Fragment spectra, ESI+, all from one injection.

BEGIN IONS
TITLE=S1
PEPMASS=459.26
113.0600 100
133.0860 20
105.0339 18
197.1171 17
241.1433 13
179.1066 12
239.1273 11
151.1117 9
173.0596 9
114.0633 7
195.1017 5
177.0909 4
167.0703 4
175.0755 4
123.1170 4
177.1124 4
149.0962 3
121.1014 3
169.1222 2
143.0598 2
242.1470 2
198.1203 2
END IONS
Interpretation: Fragments with one fitting formula: 113.0600 C6H9O2+. Observed at 961 s.

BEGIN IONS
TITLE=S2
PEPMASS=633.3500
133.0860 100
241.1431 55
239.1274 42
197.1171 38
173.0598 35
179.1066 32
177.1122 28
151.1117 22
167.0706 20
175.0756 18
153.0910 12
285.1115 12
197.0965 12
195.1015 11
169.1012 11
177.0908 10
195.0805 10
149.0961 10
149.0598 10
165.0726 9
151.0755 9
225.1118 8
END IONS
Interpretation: Fragments with one fitting formula: 169.1012 C13H13+. Observed at 961 s.

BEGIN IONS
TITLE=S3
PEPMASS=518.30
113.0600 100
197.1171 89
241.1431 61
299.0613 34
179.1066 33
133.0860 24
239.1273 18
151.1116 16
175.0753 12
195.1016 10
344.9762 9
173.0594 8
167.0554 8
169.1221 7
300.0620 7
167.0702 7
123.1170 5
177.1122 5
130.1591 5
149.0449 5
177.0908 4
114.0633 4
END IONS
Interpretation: Fragments with one fitting formula: 130.1591 C8H20N+, 123.1170 C9H15+, 113.0600 C6H9O2+. Observed at 962 s.

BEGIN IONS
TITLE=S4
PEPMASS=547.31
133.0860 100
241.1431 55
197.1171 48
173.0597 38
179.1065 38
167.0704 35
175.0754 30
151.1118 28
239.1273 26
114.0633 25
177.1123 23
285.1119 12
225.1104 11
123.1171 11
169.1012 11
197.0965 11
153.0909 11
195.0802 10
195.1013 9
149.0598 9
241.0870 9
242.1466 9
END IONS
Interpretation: Fragments with one fitting formula: 123.1171 C9H15+. Observed at 963 s.

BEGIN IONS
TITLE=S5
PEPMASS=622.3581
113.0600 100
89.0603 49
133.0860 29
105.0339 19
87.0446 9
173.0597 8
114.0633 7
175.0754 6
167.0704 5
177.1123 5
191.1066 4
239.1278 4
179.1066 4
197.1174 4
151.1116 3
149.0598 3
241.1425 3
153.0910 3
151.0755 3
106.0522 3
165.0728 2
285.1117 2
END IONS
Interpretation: Fragments with one fitting formula: 113.0600 C6H9O2+, 89.0603 C4H9O2+, 87.0446 C4H7O2+. Often a marker: 89.0603 (polyethylene glycol unit); isomers are possible. Observed at 964 s.

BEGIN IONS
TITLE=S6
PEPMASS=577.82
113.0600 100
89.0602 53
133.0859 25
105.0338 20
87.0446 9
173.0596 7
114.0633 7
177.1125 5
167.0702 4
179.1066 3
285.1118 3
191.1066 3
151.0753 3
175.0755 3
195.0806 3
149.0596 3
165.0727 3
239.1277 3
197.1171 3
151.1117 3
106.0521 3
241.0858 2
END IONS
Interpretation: Fragments with one fitting formula: 113.0600 C6H9O2+, 89.0602 C4H9O2+, 87.0446 C4H7O2+. Often a marker: 89.0602 (polyethylene glycol unit); isomers are possible. Observed at 967 s.

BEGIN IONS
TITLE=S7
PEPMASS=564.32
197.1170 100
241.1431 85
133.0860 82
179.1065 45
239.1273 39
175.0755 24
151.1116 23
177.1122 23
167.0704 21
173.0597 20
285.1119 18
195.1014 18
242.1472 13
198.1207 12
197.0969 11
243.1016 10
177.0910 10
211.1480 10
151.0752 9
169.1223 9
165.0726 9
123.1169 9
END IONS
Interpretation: Fragments with one fitting formula: 123.1169 C9H15+. Observed at 967 s.

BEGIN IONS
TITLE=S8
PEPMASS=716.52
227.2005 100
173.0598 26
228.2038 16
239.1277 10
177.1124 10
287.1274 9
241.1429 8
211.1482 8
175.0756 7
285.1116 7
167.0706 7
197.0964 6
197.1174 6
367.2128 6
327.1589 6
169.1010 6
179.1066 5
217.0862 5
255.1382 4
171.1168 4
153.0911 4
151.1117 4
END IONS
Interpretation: No confident match or formula. Observed at 968 s.

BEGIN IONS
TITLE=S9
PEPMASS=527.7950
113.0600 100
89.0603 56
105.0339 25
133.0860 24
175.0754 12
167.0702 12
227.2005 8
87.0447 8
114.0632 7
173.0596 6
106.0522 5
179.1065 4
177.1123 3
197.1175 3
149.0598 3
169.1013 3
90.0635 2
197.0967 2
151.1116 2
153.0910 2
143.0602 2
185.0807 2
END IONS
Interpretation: Fragments with one fitting formula: 113.0600 C6H9O2+, 89.0603 C4H9O2+, 87.0447 C4H7O2+. Often a marker: 89.0603 (polyethylene glycol unit); isomers are possible. Observed at 969 s.

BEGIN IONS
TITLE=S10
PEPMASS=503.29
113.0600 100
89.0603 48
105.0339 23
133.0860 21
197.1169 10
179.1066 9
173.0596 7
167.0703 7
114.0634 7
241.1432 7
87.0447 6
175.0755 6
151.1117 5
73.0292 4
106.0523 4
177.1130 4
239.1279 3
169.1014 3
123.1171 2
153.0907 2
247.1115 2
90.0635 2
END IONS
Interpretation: Fragments with one fitting formula: 113.0600 C6H9O2+, 89.0603 C4H9O2+, 87.0447 C4H7O2+. Often a marker: 89.0603 (polyethylene glycol unit); isomers are possible. Observed at 969 s.

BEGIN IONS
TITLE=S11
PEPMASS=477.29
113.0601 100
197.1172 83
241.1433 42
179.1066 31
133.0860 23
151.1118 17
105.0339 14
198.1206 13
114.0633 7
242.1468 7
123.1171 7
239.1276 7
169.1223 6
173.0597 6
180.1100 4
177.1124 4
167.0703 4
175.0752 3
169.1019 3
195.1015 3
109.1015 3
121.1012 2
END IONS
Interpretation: Fragments with one fitting formula: 123.1171 C9H15+, 113.0601 C6H9O2+. Observed at 969 s.

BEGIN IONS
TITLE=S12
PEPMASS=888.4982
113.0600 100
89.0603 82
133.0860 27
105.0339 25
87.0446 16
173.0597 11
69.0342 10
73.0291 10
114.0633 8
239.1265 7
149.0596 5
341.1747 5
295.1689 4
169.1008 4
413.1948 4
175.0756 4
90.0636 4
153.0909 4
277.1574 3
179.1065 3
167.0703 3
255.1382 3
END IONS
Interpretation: Fragments with one fitting formula: 113.0600 C6H9O2+, 89.0603 C4H9O2+, 87.0446 C4H7O2+, 73.0291 C3H5O2+, 69.0342 C4H5O+. Often a marker: 89.0603 (polyethylene glycol unit); isomers are possible. Observed at 969 s.

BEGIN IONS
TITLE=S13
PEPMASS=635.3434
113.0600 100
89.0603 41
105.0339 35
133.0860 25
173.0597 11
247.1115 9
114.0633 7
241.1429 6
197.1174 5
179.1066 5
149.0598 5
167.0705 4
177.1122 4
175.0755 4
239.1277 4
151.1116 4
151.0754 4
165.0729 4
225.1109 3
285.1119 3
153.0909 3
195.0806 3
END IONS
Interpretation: Fragments with one fitting formula: 113.0600 C6H9O2+, 89.0603 C4H9O2+. Often a marker: 89.0603 (polyethylene glycol unit); isomers are possible. Observed at 970 s.

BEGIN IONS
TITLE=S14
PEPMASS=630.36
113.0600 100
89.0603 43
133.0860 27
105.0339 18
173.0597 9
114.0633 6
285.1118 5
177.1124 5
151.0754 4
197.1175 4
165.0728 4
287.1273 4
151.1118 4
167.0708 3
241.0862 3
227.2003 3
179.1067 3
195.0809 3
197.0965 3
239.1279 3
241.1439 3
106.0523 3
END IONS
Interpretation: Fragments with one fitting formula: 113.0600 C6H9O2+, 89.0603 C4H9O2+. Often a marker: 89.0603 (polyethylene glycol unit); isomers are possible. Observed at 971 s.

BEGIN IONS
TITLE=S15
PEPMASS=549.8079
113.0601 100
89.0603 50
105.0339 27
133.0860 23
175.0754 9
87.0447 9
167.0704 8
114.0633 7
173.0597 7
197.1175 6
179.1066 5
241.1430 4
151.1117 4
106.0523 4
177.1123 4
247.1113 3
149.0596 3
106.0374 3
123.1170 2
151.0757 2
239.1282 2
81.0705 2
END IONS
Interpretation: Fragments with one fitting formula: 113.0601 C6H9O2+, 89.0603 C4H9O2+, 87.0447 C4H7O2+. Often a marker: 89.0603 (polyethylene glycol unit); isomers are possible. Observed at 971 s.

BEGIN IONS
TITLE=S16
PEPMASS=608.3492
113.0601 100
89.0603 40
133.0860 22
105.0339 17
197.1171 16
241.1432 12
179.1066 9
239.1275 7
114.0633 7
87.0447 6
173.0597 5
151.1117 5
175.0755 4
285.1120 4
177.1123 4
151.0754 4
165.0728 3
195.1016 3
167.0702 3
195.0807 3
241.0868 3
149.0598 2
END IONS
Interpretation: Fragments with one fitting formula: 113.0601 C6H9O2+, 89.0603 C4H9O2+, 87.0447 C4H7O2+. Often a marker: 89.0603 (polyethylene glycol unit); isomers are possible. Observed at 972 s.

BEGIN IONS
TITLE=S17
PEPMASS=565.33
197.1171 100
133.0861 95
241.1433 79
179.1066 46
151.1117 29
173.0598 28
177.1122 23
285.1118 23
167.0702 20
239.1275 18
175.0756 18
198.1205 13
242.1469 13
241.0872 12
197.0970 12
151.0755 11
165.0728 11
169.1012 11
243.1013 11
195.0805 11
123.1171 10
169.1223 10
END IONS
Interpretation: Fragments with one fitting formula: 123.1171 C9H15+. Observed at 972 s.

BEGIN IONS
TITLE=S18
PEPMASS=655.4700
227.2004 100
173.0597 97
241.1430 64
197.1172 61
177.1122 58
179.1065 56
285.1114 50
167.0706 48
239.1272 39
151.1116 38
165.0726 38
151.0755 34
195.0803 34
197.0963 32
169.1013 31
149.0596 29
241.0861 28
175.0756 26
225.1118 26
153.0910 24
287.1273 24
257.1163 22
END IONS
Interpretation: Fragments with one fitting formula: 169.1013 C13H13+. Observed at 974 s.

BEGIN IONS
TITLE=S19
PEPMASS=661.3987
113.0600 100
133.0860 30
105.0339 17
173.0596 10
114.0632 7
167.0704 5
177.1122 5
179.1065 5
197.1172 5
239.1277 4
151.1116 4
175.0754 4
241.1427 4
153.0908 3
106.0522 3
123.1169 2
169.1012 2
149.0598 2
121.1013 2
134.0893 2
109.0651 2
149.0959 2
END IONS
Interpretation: Fragments with one fitting formula: 113.0600 C6H9O2+. Observed at 974 s.

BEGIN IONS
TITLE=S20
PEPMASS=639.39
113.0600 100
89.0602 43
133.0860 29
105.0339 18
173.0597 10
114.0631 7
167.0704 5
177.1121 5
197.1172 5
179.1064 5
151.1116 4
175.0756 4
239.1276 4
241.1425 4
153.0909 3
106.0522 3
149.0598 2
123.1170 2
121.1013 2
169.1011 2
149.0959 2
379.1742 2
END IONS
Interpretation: Fragments with one fitting formula: 113.0600 C6H9O2+, 89.0602 C4H9O2+. Often a marker: 89.0602 (polyethylene glycol unit); isomers are possible. Observed at 975 s.

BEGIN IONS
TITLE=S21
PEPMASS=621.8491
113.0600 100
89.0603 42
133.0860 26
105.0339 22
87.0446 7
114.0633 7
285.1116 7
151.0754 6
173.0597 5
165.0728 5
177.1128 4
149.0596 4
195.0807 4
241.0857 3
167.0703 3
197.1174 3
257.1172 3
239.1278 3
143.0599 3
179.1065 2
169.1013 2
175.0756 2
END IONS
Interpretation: Fragments with one fitting formula: 113.0600 C6H9O2+, 89.0603 C4H9O2+, 87.0446 C4H7O2+. Often a marker: 89.0603 (polyethylene glycol unit); isomers are possible. Observed at 976 s.

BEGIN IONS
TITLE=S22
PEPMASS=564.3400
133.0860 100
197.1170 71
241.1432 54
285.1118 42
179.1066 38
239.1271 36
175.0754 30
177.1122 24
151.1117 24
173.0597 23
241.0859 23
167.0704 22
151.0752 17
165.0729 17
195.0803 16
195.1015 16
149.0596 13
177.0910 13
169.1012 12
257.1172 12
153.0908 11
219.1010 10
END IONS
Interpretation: Fragments with one fitting formula: 169.1012 C13H13+. Observed at 980 s.

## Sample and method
Organism: Theonella swinhoei
Acquired on: Q Exactive
Study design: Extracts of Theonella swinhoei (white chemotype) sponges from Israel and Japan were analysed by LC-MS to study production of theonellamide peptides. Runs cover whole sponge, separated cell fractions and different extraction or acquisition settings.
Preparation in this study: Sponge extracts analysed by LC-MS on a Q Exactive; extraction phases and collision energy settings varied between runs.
Title: Theonella swinhoei (white chemotype)
Repository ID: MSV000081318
